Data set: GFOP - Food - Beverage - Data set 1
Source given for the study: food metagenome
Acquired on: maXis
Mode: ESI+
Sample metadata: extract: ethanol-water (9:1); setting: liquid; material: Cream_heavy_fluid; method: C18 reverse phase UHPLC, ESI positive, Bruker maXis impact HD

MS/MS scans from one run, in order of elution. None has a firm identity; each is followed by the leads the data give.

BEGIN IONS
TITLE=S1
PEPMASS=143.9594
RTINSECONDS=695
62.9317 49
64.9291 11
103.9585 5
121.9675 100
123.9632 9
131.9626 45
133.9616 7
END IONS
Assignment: Likely inorganic or metal-containing ion. (p = 0.80)

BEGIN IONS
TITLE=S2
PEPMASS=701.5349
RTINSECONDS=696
184.0748 2 C9H12O4+•
293.2090 8 C16H30NaO3+
294.2151 2
319.2274 4
321.2314 2
397.2960 2
409.3330 2
419.2752 4
420.2797 3
447.3127 2
613.4839 6
614.4838 2
699.5162 10
701.5330 100 precursor
END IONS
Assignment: Ion formula probably C41H74NaO7+. This scan alone may not settle the call. (p = 0.80)

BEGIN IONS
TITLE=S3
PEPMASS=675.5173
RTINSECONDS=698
293.2099 19 C16H30NaO3+
294.2127 3
295.2253 2 C16H32NaO3+
321.2406 4 C18H34NaO3+
383.3166 7
384.3164 2
419.2779 8 C23H40NaO5+
420.2822 2
421.2906 2
565.4818 3 C33H66NaO5+
587.4651 11 C35H64NaO5+
588.4662 4
589.4767 3
675.5169 100 precursor
END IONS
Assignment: Ion formula probably C39H72NaO7+.

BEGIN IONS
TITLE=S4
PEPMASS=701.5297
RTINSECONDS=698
293.2090 12 C16H30NaO3+
294.2134 2
319.2275 2
409.3317 5
410.3376 2
419.2781 9 C23H40NaO5+
420.2811 3
431.3144 2 C25H44NaO4+
473.3258 1 C27H46NaO5+
613.4774 6
614.4841 3
615.4960 1
699.5151 5
701.5330 100 precursor
END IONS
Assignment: Ion formula probably C41H74NaO7+.

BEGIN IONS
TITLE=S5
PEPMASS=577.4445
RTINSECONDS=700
155.1445 6 C10H19O+
299.2275 4
327.2534 11
349.2356 6 C19H34NaO4+
355.2806 6
377.2729 5
383.3176 12 C23H43O4+
405.2963 5
411.3508 15 C25H47O4+
433.3309 7 C25H46NaO4+
439.3778 5 C25H52NaO4+
461.3564 5
575.4145 6
577.4454 100 precursor
END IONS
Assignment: Ion C33H62NaO6+, likely [M+Na]+ of C33H62O6; structure open. Likely class: Glycerolipids. (p = 0.87)

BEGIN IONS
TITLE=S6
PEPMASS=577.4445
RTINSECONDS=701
127.1125 3 C8H15O+
155.1450 3
299.2248 4 C17H31O4+
327.2531 11
328.2559 3
349.2372 5 C19H34NaO4+
355.2798 3
383.3168 7
411.3472 7
439.3797 12
440.3809 3
461.3594 6
462.3688 2
577.4440 100 precursor
END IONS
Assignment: Ion formula probably C33H62NaO6+.

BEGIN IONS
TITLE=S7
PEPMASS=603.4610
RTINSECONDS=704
99.0814 3 C6H11O+
127.1142 4
299.2217 15 C15H32NaO4+
300.2234 5
321.2050 8 C17H30NaO4+
437.3650 7
438.3667 5
459.3405 3
465.3958 14
466.3999 5
487.3805 4 C29H52NaO4+
488.3793 3
601.5206 3
603.4627 100 precursor
END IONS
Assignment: Ion formula probably C35H64NaO6+.

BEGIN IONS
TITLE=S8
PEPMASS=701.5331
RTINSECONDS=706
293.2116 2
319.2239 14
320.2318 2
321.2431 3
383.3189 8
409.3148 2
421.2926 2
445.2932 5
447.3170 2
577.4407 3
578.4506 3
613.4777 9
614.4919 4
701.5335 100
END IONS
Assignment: Ion formula probably C41H74NaO7+. This scan alone may not settle the call.

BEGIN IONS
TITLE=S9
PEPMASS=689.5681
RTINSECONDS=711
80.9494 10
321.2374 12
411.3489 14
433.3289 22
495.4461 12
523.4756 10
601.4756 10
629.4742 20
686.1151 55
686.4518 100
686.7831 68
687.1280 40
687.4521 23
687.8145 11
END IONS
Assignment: Ion formula C41H78NaO6+; adduct and structure open. Much of the strong signal is not assigned to this ion.

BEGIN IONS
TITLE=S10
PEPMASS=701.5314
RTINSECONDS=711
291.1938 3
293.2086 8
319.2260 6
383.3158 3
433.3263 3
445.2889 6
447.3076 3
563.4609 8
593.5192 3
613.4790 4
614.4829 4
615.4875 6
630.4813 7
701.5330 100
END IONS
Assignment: Ion formula probably C41H74NaO7+. This scan alone may not settle the call.

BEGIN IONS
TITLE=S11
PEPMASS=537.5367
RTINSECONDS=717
281.2958 14 C18H37N2+
282.2807 100 C18H36NO+
283.2844 22
299.3072 17 C18H39N2O+
300.3103 4
537.5365 3 precursor
END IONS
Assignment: Tentatively N-[2-(hexadecanoylamino)ethyl]hexadecanamide, CCCCCCCCCCCCCCCC(=O)NCCNC(=O)CCCCCCCCCCCCCCC or a related isomer (C34H68N2O2, [M+H]+). (p = 0.68).
Ranked candidates for C34H68N2O2 [M+H]+: 68% N-[2-(hexadecanoylamino)ethyl]hexadecanamide, CCCCCCCCCCCCCCCC(=O)NCCNC(=O)CCCCCCCCCCCCCCC; 32% not listed

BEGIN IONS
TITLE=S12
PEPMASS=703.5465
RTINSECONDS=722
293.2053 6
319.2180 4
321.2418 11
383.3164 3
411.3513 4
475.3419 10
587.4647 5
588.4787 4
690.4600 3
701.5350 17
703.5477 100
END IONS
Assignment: Formula candidates: C38H75N2O9+ (score 0.24, explains 83%). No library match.

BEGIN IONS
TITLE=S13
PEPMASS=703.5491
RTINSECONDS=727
293.2091 6 C16H30NaO3+
294.2177 1
321.2411 13 C18H34NaO3+
322.2446 3
383.3177 3 C23H43O4+
411.3496 2 C25H47O4+
447.3063 9
448.3103 2
587.4666 3 C35H64NaO5+
593.5215 2
615.4920 5
616.4923 1
701.5307 2
703.5493 100 precursor
END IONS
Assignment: Ion formula probably C41H76NaO7+.

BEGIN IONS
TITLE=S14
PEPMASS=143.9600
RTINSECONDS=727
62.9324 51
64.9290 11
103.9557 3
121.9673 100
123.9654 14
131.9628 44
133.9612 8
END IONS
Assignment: Likely inorganic or metal-containing ion. (p = 0.80)

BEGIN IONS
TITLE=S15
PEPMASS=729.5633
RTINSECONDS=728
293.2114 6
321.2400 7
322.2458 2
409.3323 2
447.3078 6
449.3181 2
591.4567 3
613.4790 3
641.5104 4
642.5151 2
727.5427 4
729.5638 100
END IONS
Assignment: Ion formula probably C43H78NaO7+. This scan alone may not settle the call.

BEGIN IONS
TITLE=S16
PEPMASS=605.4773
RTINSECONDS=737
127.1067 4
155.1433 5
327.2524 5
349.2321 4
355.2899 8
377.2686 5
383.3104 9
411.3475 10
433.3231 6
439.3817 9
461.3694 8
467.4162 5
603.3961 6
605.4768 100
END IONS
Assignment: Ion formula C35H66NaO6+; adduct and structure open. This scan alone may not settle the call.

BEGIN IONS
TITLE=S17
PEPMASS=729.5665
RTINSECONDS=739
293.2095 2 C16H30NaO3+
319.2246 12 C18H32NaO3+
320.2271 3
321.2433 8
409.3396 3
411.3480 4
431.3138 2 C25H44NaO4+
445.2938 4 C25H42NaO5+
447.3104 3 C25H44NaO5+
449.3252 2 C25H46NaO5+
613.4766 3
641.5056 4
642.5173 4
729.5648 100 precursor
END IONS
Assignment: Ion formula probably C43H78NaO7+.

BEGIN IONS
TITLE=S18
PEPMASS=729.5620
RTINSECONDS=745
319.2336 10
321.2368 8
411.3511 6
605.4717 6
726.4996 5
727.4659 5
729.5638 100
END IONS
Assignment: Ion formula probably C43H78NaO7+. This scan alone may not settle the call.

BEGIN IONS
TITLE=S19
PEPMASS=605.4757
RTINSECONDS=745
299.2240 2 C17H31O4+
327.2539 10
328.2565 2
349.2317 4
355.2864 7 C21H39O4+
377.2664 3 C21H38NaO4+
383.3182 6 C23H43O4+
384.3225 2
405.2887 2
495.4401 11 C29H60NaO4+
496.4432 3
517.4264 5
518.4285 2
605.4755 100 precursor
END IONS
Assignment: Ion formula probably C35H66NaO6+.

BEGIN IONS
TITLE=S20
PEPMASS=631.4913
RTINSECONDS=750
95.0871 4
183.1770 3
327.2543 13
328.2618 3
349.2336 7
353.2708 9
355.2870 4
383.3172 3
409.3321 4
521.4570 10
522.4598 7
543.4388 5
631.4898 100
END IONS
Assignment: Formula candidates: C34H67N2O8+ (score 0.36, explains 78%). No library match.

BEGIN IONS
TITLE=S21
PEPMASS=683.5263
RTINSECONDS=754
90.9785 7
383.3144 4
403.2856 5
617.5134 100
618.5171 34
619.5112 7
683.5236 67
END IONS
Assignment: Likely inorganic or metal-containing ion. (p = 0.80)

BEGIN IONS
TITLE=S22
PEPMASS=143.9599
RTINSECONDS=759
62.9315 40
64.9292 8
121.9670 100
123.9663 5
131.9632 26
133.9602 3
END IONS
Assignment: Likely inorganic or metal-containing ion. (p = 0.80)

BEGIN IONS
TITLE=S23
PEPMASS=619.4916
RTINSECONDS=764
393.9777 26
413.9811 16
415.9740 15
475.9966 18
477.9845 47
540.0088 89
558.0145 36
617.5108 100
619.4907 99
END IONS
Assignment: Ion formula C36H68NaO6+; adduct and structure open. This scan alone may not settle the call. Much of the strong signal is not assigned to this ion.

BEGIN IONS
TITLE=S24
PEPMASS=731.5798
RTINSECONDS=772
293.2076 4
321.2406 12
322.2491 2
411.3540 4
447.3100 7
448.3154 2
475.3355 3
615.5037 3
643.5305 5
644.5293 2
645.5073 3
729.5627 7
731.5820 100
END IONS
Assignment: Formula candidates: C40H79N2O9+ (score 0.41, explains 85%). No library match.

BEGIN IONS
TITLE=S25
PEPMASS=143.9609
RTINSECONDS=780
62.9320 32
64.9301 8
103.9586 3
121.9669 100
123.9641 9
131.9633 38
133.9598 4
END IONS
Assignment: Likely inorganic or metal-containing ion. (p = 0.80)

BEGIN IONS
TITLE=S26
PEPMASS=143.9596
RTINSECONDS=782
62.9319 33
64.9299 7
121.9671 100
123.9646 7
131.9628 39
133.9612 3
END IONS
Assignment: Likely inorganic or metal-containing ion. (p = 0.80)

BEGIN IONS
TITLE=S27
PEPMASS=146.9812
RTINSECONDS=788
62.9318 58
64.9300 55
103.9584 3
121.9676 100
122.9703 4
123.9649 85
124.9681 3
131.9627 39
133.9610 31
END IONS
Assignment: Likely inorganic or metal-containing ion. (p = 0.80)

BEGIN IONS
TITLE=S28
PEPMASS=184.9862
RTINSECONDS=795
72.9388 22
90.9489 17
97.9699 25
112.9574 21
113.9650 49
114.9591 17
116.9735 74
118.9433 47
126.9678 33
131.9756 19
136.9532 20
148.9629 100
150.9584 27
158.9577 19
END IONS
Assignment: Likely inorganic or metal-containing ion. (p = 0.80)

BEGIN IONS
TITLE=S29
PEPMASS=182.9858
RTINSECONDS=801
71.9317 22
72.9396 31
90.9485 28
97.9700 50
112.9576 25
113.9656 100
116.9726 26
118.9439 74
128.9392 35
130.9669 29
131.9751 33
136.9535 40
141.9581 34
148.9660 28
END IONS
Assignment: Likely inorganic or metal-containing ion. (p = 0.80)
